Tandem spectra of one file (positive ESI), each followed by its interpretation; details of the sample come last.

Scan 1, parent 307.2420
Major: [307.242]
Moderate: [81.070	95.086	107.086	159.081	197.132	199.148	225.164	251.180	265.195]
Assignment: Mass differences fit C3H6 to 265.195, C4H8 to 251.180. Small ions: 107.086 C8H11+, 95.086 C7H11+, 81.070 C6H9+. No confident formula. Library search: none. RT 4.4 min.

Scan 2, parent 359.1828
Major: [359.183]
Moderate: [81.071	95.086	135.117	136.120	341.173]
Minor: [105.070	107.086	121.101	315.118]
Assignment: C19H28NaO5+; most likely C19H28O5 as [M+Na]+. No structure assigned. Confidence 0.74. RT 4.3 min.
Peaks:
81.071: C6H9+
95.086: C7H11+
105.070: C8H9+
107.086: C8H11+
121.101: C9H13+
135.117: C10H15+
341.173: C19H26NaO4+
359.183: precursor

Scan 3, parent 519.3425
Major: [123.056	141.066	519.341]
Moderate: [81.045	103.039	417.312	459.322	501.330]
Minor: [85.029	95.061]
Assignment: Formula candidates: C29H47N2O6+ (77% of fragment height). Under C29H47N2O6+: fragments: 459.322 C27H43N2O4+, 417.312 C25H41N2O3+, 141.066 C6H9N2O2+, 123.056 C6H7N2O+, 103.039 C4H7O3+, 95.061 C5H7N2+, 85.029 C4H5O2+, 81.045 C4H5N2+. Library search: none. RT 4.8 min.

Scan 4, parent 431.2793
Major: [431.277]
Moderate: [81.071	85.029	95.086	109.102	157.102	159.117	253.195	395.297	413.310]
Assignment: Small ions: 159.117 C12H15+, 157.102 C12H13+, 95.086 C7H11+, 85.029 C4H5O2+. No confident formula. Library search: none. RT 4.2 min.

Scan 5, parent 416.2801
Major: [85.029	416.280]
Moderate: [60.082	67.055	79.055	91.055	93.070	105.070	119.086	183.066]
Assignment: Tentatively the lipid CAR 18:6 (C25H37NO4, [M+H]+). Confidence 0.69. RT 4.6 min.
Peaks:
60.082: C3H10N+
67.055: C5H7+
79.055: C6H7+
85.029: C4H5O2+
91.055: C7H7+
93.070: C7H9+
105.070: C8H9+
119.086: C9H11+
183.066: C9H11O4+
416.280: precursor

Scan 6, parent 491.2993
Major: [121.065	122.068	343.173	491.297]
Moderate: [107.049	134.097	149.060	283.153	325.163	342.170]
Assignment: Small ions: 134.097 C9H12N+, 121.065 C8H9O+, 107.049 C7H7O+. No confident formula. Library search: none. RT 4.2 min.

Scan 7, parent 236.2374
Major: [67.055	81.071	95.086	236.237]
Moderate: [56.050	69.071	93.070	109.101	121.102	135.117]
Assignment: C16H30N+; most likely C16H29N as [M+H]+. No structure assigned. Confidence 0.81. RT 4.4 min.
Ranked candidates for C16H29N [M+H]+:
CCCCC=CC=CC=CCCCCCCN (in silico), p=12%
not listed, p=88%
Peaks:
56.050: C3H6N+
67.055: C5H7+
69.071: C5H9+
81.071: C6H9+
93.070: C7H9+
95.086: C7H11+
109.101: C8H13+
121.102: C9H13+
135.117: C10H15+
236.237: precursor

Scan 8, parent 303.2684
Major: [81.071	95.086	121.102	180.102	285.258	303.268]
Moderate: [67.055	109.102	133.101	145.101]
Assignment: Ion formula C21H35O+; adduct and structure open. Confidence 1.00. RT 4.8 min.
Peaks:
67.055: C5H7+
81.071: C6H9+
95.086: C7H11+
109.102: C8H13+
121.102: C9H13+
133.101: C10H13+
145.101: C11H13+
285.258: C21H33+
303.268: precursor

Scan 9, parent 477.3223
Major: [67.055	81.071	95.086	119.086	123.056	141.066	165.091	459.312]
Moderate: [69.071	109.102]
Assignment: Best ion formula, uncertain: C28H45O6+. A better scan would help confirm this. Confidence 0.82. RT 4.6 min.
Peaks:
67.055: C5H7+
69.071: C5H9+
81.071: C6H9+
95.086: C7H11+
109.102: C8H13+
119.086: C9H11+
165.091: C10H13O2+
459.312: C28H43O5+

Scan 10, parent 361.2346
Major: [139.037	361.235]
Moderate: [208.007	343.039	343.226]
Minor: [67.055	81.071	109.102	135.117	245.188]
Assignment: C20H34NaO4+; most likely C20H34O4 as [M+Na]+. No structure assigned. Confidence 0.97. RT 4.6 min.
Peaks:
67.055: C5H7+
81.071: C6H9+
109.102: C8H13+
135.117: C10H15+
139.037: C5H8NaO3+
245.188: C15H26NaO+
361.235: precursor

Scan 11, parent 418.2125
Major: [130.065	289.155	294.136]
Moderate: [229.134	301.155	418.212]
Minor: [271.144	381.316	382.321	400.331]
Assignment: C25H28N3O3+; most likely C25H27N3O3 as [M+H]+. No structure assigned. Confidence 0.83. RT 4.4 min.
Peaks:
130.065: C9H8N+
229.134: C14H17N2O+
289.155: C16H21N2O3+
294.136: C18H18N2O2+•
301.155: C17H21N2O3+
418.212: precursor

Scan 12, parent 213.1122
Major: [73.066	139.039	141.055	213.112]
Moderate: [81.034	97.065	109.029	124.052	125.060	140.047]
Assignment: C11H17O4+; most likely C11H16O4 as [M+H]+. No structure assigned. Confidence 0.84. RT 4.3 min.
Peaks:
73.066: C4H9O+
81.034: C5H5O+
97.065: C6H9O+
109.029: C6H5O2+
124.052: C7H8O2+•
125.060: C7H9O2+
139.039: C7H7O3+
141.055: C7H9O3+
213.112: precursor

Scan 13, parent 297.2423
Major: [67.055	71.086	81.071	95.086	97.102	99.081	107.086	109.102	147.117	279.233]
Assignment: Tentatively the lipid FA 18:1;O2 (C18H34O4, [M+H-H2O]+). Confidence 0.55. RT 4.8 min.
Peaks:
67.055: C5H7+
71.086: C5H11+
81.071: C6H9+
95.086: C7H11+
97.102: C7H13+
99.081: C6H11O+
107.086: C8H11+
109.102: C8H13+
147.117: C11H15+
279.233: C18H31O2+

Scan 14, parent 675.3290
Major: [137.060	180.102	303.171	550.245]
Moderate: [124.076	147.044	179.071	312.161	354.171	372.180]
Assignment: Small ions: 137.060 C8H9O2+, 124.076 C7H10NO+. No confident formula. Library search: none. RT 4.2 min.

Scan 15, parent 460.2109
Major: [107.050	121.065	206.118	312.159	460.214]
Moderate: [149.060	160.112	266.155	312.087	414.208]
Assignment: Formula candidates: C20H34N3O7S+ (97% of fragment height); C28H30NO5+ (97% of fragment height). Top candidate: [M+H]+ of C20H33N3O7S. Under C20H34N3O7S+: assigned ions: 414.208 C19H32N3O5S+, 312.087 C9H18N3O7S+, 206.118 C12H16NO2+, 160.112 C11H14N+, 149.060 C9H9O2+, 121.065 C8H9O+, 107.050 C7H7O+. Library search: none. RT 4.3 min.

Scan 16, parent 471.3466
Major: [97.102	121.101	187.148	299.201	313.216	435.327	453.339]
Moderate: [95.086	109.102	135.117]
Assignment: C30H47O4+; most likely C30H46O4 as [M+H]+. No structure assigned. Likely class: Prenol lipids. Confidence 0.71. RT 4.7 min.
Peaks:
95.086: C7H11+
97.102: C7H13+
109.102: C8H13+
121.101: C9H13+
135.117: C10H15+
187.148: C14H19+
299.201: C20H27O2+
313.216: C21H29O2+
435.327: C30H43O2+

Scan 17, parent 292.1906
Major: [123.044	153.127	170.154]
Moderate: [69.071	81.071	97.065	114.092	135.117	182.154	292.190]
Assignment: Tentatively N-[(3,4-dihydroxyphenyl)methyl]-8-methylnon-6-enamide, CC(C)C=CCCCCC(=O)NCc1ccc(O)c(O)c1 (C17H25NO3, [M+H]+). Confidence 0.61. RT 4.3 min.
Ranked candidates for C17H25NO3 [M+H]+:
N-[(3,4-dihydroxyphenyl)methyl]-8-methylnon-6-enamide, CC(C)C=CCCCCC(=O)NCc1ccc(O)c(O)c1, p=61%
not listed, p=39%
Peaks:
69.071: C5H9+
81.071: C6H9+
97.065: C6H9O+
114.092: C6H12NO+
123.044: C7H7O2+
135.117: C10H15+
153.127: C10H17O+
170.154: C10H20NO+
182.154: C11H20NO+
292.190: precursor

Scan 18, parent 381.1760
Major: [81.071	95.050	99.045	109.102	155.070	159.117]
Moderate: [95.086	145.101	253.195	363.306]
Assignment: Ion formula C16H29O10+; adduct and structure open. A better scan would help confirm this. Confidence 0.96. RT 4.3 min.
Ranked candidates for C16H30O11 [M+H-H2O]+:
COCC1OC(OC2C(COC)OC(O)C(OC)C2O)C(OC)C(O)C1O, p=28%
COCC1OC(OC2C(COC)OC(O)C(O)C2OC)C(O)C(OC)C1O, p=11%
not listed, p=61%
Peaks:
81.071: C6H9+
95.050: C6H7O+
95.086: C7H11+
99.045: C5H7O2+
109.102: C8H13+
145.101: C11H13+
155.070: C8H11O3+
159.117: C12H15+

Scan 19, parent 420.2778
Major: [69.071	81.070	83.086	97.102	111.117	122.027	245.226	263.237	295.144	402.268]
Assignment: C21H42NO5S+; most likely C21H41NO5S as [M+H]+. No structure assigned. Confidence 0.71. RT 4.2 min.
Peaks:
69.071: C5H9+
81.070: C6H9+
83.086: C6H11+
97.102: C7H13+
111.117: C8H15+
122.027: C3H8NO2S+
245.226: C18H29+
263.237: C18H31O+
402.268: C21H40NO4S+

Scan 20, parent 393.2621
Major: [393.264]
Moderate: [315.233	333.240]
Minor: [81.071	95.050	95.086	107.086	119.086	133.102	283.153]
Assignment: Small ions: 133.102 C10H13+. No confident formula. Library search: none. RT 4.3 min.

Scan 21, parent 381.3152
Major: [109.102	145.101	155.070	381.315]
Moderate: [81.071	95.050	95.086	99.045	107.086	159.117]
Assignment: Ion formula C27H41O+; adduct and structure open. Likely class: Steroids and steroid derivatives. May be an in-source fragment. Confidence 1.00. RT 4.3 min.
Peaks:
81.071: C6H9+
95.050: C6H7O+
95.086: C7H11+
107.086: C8H11+
109.102: C8H13+
145.101: C11H13+
159.117: C12H15+
381.315: precursor

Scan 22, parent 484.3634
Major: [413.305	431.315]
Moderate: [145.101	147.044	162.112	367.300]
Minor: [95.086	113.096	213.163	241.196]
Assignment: Tentatively CC(CCCC(CO)C(=O)O)C1CCC2C3C(O)CC4CC(O)CCC4(C)C3CC(O)C12C or a related isomer (C27H46O6, [M+NH4]+). Likely class: Steroids and steroid derivatives. Confidence 0.61. RT 4.5 min.
Ranked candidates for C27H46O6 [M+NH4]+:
CC(CCC(O)C(C)C(=O)O)C1CCC2C3C(O)CC4CC(O)CCC4(C)C3CC(O)C12C, p=20%
CC(CCCC(CO)C(=O)O)C1CCC2C3C(O)CC4CC(O)CCC4(C)C3CC(O)C12C, p=12%
CC(CCCC(C)C1CCC2C3C(O)C(O)C4CC(O)CCC4(C)C3CC(O)C12C)C(=O)O, p=7%
CC(CC(O)CC(C)C1CCC2C3C(O)CC4CC(O)CCC4(C)C3CC(O)C12C)C(=O)O, p=4%
CC(CCCC(C)C1CCC2C3C(O)CC4CC(O)C(O)CC4(C)C3CC(O)C12C)C(=O)O, p=4%
not listed, p=53%
Peaks:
95.086: C7H11+
145.101: C11H13+
147.044: C9H7O2+
162.112: C7H16NO3+
241.196: C18H25+
367.300: C26H39O+
413.305: C27H41O3+

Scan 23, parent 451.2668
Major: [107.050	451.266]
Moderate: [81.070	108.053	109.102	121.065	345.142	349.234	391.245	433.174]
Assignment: Best ion formula, uncertain: C23H40NaO7+. A better scan would help confirm this. Confidence 0.71. RT 4.2 min.
Peaks:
81.070: C6H9+
107.050: C7H7O+
109.102: C8H13+
121.065: C8H9O+
451.266: precursor

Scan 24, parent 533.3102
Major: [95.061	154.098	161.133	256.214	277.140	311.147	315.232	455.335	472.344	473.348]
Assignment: Small ions: 161.133 C12H17+, 154.098 C7H12N3O+. No confident formula. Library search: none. RT 4.7 min.

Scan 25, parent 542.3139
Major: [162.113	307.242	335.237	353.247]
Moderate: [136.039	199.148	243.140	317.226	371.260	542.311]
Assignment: Best ion formula, uncertain: C31H44NO7+. Confidence 0.69. RT 4.2 min.
Ranked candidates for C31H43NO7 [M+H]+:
Cc1ccc(OC(=O)CCC(C)C2CCC3C4C(O)CC5CC(O)CCC5(C)C4CC(=O)C23C)c([N+](=O)[O-])c1 (in silico), p=17%
not listed, p=83%
Peaks:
136.039: C7H6NO2+
162.113: C7H16NO3+
199.148: C15H19+
307.242: C23H31+
335.237: C24H31O+
353.247: C24H33O2+
371.260: C24H35O3+
542.311: precursor

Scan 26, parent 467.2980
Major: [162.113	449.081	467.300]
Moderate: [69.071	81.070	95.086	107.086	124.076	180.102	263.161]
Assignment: Small ions: 162.113 C7H16NO3+, 124.076 C7H10NO+, 107.086 C8H11+, 95.086 C7H11+, 81.070 C6H9+. No confident formula. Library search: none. RT 4.4 min.

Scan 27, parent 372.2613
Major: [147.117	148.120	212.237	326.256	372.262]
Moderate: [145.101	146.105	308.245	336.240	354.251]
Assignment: Ion formula C24H35O3+; adduct and structure open. What was isolated is the M+1 isotope of that ion. RT 4.7 min.

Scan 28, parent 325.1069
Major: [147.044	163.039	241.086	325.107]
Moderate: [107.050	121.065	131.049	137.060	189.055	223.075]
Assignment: Tentatively O=C(C=Cc1ccc(O)cc1)CC(=O)C=Cc1ccc(O)c(O)c1 or a related isomer (C19H16O5, [M+H]+). Likely class: Diarylheptanoids. Confidence 0.52. RT 4.2 min.
Ranked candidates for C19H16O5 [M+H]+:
O=C(C=Cc1ccc(O)cc1)CC(=O)C=Cc1ccc(O)c(O)c1, p=32%
O=C(C=Cc1ccccc1O)C=C(O)C=Cc1ccc(O)c(O)c1, p=6%
O=C(C=Cc1ccc(O)cc1)CC(=O)C=Cc1c(O)cccc1O, p=4%
not listed, p=58%
Peaks:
107.050: C7H7O+
121.065: C8H9O+
131.049: C9H7O+
137.060: C8H9O2+
147.044: C9H7O2+
163.039: C9H7O3+
189.055: C11H9O3+
223.075: C15H11O2+
241.086: C15H13O3+
325.107: precursor

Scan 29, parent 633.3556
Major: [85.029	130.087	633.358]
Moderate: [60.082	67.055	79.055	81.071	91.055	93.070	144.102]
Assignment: Small ions: 144.102 C7H14NO2+, 130.087 C6H12NO2+, 93.070 C7H9+, 91.055 C7H7+, 85.029 C4H5O2+, 81.071 C6H9+. No confident formula. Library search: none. RT 4.8 min.

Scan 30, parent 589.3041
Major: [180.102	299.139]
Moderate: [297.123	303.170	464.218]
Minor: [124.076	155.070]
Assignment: Tentatively C=CC1=C(C)C(Cc2[nH]c(Cc3[nH]c(C=C4NC(=O)C(C)=C4CC)c(C)c3CCC(=O)O)c(CCC(=O)O)c2C)NC1=O or a related isomer (C33H40N4O6, [M+H]+). Likely class: Tetrapyrroles and derivatives. Confidence 0.51. RT 4.6 min.
Peaks:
124.076: C7H10NO+
180.102: C10H14NO2+
297.123: C17H17N2O3+
299.139: C17H19N2O3+
303.170: C17H23N2O3+
464.218: C26H30N3O5+

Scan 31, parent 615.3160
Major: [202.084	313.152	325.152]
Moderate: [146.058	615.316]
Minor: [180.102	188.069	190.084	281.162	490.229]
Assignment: [M+Na]+ of C33H44N4O6, probably Urobilinogen, CCC1=C(C)C(Cc2[nH]c(Cc3[nH]c(CC4NC(=O)C(C)=C4CC)c(C)c3CCC(=O)O)c(CCC(=O)O)c2C)NC1=O. Likely class: Tetrapyrroles and derivatives. Confidence 0.74. RT 4.4 min.
Ranked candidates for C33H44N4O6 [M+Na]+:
Urobilinogen, CCC1=C(C)C(Cc2[nH]c(Cc3[nH]c(CC4NC(=O)C(C)=C4CC)c(C)c3CCC(=O)O)c(CCC(=O)O)c2C)NC1=O, p=74%
CCC1=C(C)C(Cc2[nH]c(Cc3[nH]c(CC4NC(=O)C(CC)=C4C)c(C)c3CCC(=O)O)c(CCC(=O)O)c2C)NC1=O, p=8%
not listed, p=18%
Peaks:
146.058: C7H9NNaO+
202.084: C10H13NNaO2+
313.152: C16H22N2NaO3+
325.152: C17H22N2NaO3+
615.316: precursor

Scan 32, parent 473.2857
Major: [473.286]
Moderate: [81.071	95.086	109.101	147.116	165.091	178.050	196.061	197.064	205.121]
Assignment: Small ions: 165.091 C10H13O2+, 109.101 C8H13+, 95.086 C7H11+. No confident formula. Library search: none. RT 4.7 min.

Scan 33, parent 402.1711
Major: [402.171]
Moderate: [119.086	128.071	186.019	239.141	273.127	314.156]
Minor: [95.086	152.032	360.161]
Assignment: Mass differences fit C2H2O to 360.161. Small ions: 128.071 C6H10NO2+, 119.086 C9H11+, 95.086 C7H11+. No confident formula. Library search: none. RT 4.4 min.

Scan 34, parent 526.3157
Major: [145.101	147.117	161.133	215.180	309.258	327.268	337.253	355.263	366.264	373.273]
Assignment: C31H44NO6+; most likely C31H45NO7 as [M+H-H2O]+. No structure assigned. A better scan would help confirm this. Confidence 0.71. RT 4.6 min.
Ranked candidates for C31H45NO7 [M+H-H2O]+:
CC(CCC(=O)Nc1ccc(O)c(C(=O)O)c1)C1CCC2C3C(O)CC4CC(O)CCC4(C)C3CC(O)C12C (in silico), p=13%
not listed, p=87%
Peaks:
145.101: C11H13+
147.117: C11H15+
161.133: C12H17+
215.180: C16H23+
309.258: C23H33+
327.268: C23H35O+
337.253: C24H33O+
355.263: C24H35O2+
366.264: C21H36NO4+
373.273: C24H37O3+

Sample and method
Sample origin: Homo sapiens
Acquired on: Q Exactive
Sample: treatment: anti-inflammatory diet; material: feces; method: C18 reverse phase, ESI positive, Q Exactive; extract: methanol-water (1:1); clinical group: rheumatoid arthritis; time: visit T1
Dataset: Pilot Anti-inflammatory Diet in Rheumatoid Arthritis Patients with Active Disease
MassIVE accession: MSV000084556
